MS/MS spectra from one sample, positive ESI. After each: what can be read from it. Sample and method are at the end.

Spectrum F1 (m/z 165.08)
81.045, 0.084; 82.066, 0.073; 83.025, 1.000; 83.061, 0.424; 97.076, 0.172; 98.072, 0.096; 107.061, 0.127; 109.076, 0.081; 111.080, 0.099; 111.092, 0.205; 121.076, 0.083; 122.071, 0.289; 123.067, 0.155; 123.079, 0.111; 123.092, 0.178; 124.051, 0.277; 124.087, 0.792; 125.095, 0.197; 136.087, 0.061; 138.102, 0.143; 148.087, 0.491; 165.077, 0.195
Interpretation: Formula: undetermined. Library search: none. Retention 10.0 min.

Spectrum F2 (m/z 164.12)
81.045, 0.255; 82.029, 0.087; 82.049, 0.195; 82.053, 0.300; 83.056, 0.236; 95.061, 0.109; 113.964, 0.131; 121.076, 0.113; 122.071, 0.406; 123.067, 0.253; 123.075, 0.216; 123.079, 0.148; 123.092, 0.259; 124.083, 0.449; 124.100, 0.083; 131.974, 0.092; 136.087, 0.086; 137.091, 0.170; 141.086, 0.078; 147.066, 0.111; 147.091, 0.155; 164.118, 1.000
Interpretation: Small ions: 123.092 C7H11N2+, 122.071 C6H8N3+, 121.076 C7H9N2+, 95.061 C5H7N2+, 81.045 C4H5N2+. Formula: undetermined. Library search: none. Retention 10.0 min.

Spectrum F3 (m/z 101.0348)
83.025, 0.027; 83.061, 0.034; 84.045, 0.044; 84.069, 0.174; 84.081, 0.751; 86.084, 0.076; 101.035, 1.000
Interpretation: Formula: undetermined. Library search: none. Retention 10.1 min.

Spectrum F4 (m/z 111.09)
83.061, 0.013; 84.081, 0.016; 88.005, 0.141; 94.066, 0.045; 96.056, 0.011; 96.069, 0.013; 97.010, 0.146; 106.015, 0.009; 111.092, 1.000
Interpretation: Formula: undetermined. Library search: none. Retention 10.1 min.

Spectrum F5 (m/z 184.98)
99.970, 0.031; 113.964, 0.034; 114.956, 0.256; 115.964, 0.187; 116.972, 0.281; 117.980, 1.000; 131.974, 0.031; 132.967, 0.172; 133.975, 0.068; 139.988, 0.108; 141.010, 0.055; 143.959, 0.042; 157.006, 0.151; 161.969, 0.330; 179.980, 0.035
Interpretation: Likely inorganic or metal-containing ion. Confidence 0.80. Retention 10.1 min.

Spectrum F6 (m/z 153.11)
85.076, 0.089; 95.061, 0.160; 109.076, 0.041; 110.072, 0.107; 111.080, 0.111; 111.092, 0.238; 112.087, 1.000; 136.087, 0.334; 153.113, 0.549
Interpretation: Small ions: 85.076 C4H9N2+. Formula: undetermined. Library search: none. Retention 10.1 min.

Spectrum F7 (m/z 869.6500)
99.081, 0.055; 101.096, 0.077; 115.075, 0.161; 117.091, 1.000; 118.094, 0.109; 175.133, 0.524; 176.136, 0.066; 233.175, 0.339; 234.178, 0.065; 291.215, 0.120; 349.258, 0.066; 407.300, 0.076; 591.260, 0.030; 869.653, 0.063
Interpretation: Small ions: 117.091 C6H13O2+, 115.075 C6H11O2+, 101.096 C6H13O+, 99.081 C6H11O+. Formula: undetermined. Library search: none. Retention 10.1 min.

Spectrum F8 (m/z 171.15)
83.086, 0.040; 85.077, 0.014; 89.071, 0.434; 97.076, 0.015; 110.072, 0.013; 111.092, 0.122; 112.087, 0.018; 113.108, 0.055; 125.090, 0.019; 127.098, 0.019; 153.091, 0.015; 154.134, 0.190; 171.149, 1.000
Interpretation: Small ions: 113.108 C6H13N2+, 111.092 C6H11N2+, 89.071 C3H9N2O+, 83.086 C6H11+. Formula: undetermined. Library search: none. Retention 10.1 min.

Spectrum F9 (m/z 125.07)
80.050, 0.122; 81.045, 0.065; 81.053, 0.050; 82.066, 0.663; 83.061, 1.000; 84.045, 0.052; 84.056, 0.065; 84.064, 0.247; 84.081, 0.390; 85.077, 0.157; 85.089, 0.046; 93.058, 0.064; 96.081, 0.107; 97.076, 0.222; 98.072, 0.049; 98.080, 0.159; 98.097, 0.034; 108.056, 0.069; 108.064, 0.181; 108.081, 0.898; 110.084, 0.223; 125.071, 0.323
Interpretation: Small ions: 97.076 C5H9N2+, 85.077 C4H9N2+, 84.045 C4H6NO+, 83.061 C4H7N2+, 82.066 C5H8N+, 81.045 C4H5N2+, 80.050 C5H6N+. Formula: undetermined. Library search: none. Retention 10.2 min.

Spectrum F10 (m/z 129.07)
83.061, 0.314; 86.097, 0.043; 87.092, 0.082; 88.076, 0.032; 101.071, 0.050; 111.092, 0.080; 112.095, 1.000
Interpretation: Formula: undetermined. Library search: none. Retention 10.2 min.

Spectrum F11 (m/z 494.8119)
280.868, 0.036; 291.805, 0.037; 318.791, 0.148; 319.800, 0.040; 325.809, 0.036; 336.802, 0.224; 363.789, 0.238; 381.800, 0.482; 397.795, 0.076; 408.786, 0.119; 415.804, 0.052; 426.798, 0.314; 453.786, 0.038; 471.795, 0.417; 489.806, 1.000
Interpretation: Likely inorganic or metal-containing ion. Confidence 0.80. Retention 10.2 min.

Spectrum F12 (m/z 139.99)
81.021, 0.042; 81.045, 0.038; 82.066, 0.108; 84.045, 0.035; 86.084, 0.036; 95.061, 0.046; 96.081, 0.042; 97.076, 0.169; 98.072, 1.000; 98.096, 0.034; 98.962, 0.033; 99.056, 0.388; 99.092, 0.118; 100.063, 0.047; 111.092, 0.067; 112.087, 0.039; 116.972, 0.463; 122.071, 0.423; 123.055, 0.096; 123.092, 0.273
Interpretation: Formula: undetermined. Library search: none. Retention 10.2 min.

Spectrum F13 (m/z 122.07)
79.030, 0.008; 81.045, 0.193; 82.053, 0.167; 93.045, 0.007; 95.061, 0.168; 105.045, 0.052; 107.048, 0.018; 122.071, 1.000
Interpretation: Small ions: 105.045 C6H5N2+, 95.061 C5H7N2+, 81.045 C4H5N2+. Formula: undetermined. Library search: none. Retention 10.2 min.

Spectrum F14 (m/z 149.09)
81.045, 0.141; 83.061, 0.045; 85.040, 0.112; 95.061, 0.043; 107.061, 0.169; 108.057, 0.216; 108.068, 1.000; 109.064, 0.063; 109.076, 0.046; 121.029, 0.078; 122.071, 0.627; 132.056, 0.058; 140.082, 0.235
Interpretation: Ion C8H10N3+, likely [M+H]+ of C8H9N3; structure open. What was isolated is the M+1 isotope of that ion. Confidence 0.71. Retention 10.2 min.

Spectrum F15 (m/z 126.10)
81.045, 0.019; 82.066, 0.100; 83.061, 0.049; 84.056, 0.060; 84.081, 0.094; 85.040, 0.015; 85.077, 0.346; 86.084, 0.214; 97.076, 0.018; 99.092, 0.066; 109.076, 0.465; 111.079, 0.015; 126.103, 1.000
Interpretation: Formula: undetermined. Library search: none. Retention 10.2 min.

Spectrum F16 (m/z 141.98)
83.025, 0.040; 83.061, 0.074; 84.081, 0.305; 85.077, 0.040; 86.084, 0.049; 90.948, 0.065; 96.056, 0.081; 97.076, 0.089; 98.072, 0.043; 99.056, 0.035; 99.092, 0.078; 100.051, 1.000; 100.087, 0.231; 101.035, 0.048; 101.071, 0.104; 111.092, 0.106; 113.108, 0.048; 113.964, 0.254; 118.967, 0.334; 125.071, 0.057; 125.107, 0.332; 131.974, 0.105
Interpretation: Formula: undetermined. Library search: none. Retention 10.2 min.

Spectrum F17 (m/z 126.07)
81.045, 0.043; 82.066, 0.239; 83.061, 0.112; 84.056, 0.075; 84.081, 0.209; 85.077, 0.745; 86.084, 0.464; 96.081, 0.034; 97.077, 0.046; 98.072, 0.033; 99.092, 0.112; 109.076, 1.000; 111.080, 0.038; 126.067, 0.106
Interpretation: Formula: undetermined. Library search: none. Retention 10.2 min.

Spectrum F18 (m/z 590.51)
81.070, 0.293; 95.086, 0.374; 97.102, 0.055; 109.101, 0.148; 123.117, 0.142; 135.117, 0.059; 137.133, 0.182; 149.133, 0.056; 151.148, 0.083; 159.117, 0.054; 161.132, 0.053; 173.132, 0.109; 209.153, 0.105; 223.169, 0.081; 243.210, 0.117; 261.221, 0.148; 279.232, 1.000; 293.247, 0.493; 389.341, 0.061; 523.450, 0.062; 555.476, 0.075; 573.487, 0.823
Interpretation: Small ions: 173.132 C13H17+, 161.132 C12H17+, 159.117 C12H15+, 151.148 C11H19+, 149.133 C11H17+, 137.133 C10H17+, 135.117 C10H15+, 123.117 C9H15+, 109.101 C8H13+, 97.102 C7H13+, 95.086 C7H11+, 81.070 C6H9+. Formula: undetermined. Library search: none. Retention 10.3 min.

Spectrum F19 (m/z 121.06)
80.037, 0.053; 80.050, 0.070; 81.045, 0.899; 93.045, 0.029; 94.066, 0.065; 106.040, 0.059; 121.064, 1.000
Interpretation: Formula: undetermined. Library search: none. Retention 10.3 min.

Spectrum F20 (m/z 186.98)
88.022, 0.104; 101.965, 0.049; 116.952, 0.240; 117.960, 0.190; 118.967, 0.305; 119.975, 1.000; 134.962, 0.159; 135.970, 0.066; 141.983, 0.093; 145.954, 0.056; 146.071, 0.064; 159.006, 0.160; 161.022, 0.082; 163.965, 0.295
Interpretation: Likely inorganic or metal-containing ion. Confidence 0.80. Retention 10.3 min.

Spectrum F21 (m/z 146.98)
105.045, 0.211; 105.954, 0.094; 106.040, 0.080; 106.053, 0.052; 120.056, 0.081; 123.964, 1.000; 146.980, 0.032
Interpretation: Probably not a sample metabolite as such: magnesium adduct ion, MgC2H4N2O2Cl+. Confidence 0.69. Retention 10.3 min.

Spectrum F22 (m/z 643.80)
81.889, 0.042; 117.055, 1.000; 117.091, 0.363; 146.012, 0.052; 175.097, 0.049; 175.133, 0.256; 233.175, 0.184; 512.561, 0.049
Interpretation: Small ions: 117.091 C6H13O2+, 117.055 C5H9O3+. Formula: undetermined. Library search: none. Retention 10.3 min.

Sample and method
Organism: Homo sapiens
MS platform: Q Exactive
Method: Q Exactive
Material: feces
Study: AMG SeedGrant
